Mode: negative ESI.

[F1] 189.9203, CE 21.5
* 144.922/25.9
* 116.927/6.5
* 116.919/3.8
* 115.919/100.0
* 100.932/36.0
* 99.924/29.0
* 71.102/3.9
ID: Reads as inorganic or metal-containing ion. Estimated probability 0.80. Retention 297 s.

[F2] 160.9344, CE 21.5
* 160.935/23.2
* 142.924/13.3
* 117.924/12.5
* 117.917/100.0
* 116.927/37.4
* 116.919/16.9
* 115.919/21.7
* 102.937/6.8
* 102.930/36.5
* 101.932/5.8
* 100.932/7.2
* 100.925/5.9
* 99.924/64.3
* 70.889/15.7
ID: Reads as inorganic or metal-containing ion. Estimated probability 0.80. The spectrum may be mixed. Retention 300 s.

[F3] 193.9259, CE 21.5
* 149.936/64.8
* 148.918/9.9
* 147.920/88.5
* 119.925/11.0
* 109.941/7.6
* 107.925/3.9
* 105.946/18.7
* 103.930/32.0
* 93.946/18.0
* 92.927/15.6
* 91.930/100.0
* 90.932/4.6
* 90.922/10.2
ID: Reads as inorganic or metal-containing ion. Estimated probability 0.80. Retention 297 s.

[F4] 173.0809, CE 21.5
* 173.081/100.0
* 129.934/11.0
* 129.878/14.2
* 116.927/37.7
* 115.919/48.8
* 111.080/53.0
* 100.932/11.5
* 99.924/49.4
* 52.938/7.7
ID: Reads as inorganic or metal-containing ion. Estimated probability 0.80. Retention 297 s.

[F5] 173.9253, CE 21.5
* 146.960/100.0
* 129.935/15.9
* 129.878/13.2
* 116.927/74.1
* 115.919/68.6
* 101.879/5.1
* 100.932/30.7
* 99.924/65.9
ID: Reads as inorganic or metal-containing ion. Estimated probability 0.80. Retention 299 s.

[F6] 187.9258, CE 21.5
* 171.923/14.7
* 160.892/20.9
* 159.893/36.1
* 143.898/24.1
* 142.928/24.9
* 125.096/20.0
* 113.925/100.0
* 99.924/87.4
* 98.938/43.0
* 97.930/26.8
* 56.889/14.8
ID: Reads as inorganic or metal-containing ion. Estimated probability 0.80. Retention 303 s.

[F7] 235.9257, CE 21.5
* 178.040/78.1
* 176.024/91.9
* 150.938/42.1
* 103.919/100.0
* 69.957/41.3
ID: Reads as inorganic or metal-containing ion. A better scan would help confirm this. Estimated probability 0.78. Retention 299 s.

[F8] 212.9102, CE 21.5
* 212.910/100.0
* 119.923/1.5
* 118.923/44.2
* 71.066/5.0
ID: Reads as inorganic or metal-containing ion. Estimated probability 0.80. Retention 298 s.

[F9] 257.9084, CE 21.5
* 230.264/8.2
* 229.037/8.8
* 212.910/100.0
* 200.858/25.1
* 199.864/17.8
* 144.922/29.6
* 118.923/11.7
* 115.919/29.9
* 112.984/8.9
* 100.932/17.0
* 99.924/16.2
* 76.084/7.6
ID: Reads as inorganic or metal-containing ion. Estimated probability 0.80. Retention 301 s.

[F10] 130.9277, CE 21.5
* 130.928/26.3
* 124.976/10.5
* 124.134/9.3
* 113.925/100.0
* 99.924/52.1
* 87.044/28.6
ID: Reads as inorganic or metal-containing ion. Estimated probability 0.80. Retention 303 s.

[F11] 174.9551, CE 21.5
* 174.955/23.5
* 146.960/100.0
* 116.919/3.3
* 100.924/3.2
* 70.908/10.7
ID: Best ion formula, uncertain: C4ClN2O4-. Estimated probability 0.54. Retention 299 s.
Peak assignments: 174.955 = C4ClN2O4- precursor; 146.960 = C3ClN2O3- loss of CO
Ranked candidates for C4HClN2O4 [M-H]-: 0.11 O=C1NC(=O)C(=O)N(Cl)C1=O (in silico); 0.09 1-chloro-1,3-diazinane-2,4,5,6-tetrone, O=C1NC(=O)N(Cl)C(=O)C1=O; 0.80 not listed

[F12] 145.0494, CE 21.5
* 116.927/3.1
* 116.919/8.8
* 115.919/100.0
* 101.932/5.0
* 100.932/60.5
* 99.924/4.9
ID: Reads as inorganic or metal-containing ion. Estimated probability 0.80. The spectrum may be mixed. Retention 302 s.

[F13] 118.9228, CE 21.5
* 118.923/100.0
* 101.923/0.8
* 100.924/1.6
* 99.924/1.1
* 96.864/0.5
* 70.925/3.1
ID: Reads as inorganic or metal-containing ion. Estimated probability 0.80. Retention 302 s.

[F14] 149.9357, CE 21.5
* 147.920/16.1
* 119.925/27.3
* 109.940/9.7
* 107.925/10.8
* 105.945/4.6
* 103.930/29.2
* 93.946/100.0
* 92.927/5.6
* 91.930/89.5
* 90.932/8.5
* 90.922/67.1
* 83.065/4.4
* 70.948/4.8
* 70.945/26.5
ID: Reads as inorganic or metal-containing ion. Estimated probability 0.80. Retention 298 s.

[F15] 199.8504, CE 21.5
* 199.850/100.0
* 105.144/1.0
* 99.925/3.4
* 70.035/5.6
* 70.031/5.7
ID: Reads as inorganic or metal-containing ion. A better scan would help confirm this. Estimated probability 0.78. Retention 301 s.

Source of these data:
Organism: Solanum lycopersicum
Instrument: Thermo Q Exactive Plus Orbitrap
Method: C30 reversed phase, negative mode
Strain: Moneymaker
Material: roots
Extract: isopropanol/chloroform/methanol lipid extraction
Treatment: control (no waterlogging)
Title: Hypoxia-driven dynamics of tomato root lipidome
